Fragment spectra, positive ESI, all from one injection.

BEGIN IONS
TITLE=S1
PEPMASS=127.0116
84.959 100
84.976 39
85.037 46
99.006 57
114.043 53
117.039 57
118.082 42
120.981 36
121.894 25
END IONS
Likely inorganic or metal-containing ion. A better scan would help confirm this. Eluted at 1.7 min.

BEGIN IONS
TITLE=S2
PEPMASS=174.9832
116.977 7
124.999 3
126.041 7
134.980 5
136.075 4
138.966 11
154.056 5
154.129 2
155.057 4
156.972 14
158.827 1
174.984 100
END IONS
Likely inorganic or metal-containing ion. A better scan would help confirm this. Eluted at 1.7 min.

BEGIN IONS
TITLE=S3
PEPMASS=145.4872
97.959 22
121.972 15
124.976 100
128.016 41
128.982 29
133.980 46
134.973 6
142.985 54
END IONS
Likely inorganic or metal-containing ion. A better scan would help confirm this. Eluted at 1.8 min.

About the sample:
Sample origin: Homo sapiens
MS platform: maXis
Material: facial skin swab
Extract: ethanol-water 1:1
Clinical group: healthy
Method: C18 reverse phase, ESI positive, maXis
Dataset: Shiseido skin samples
Accession: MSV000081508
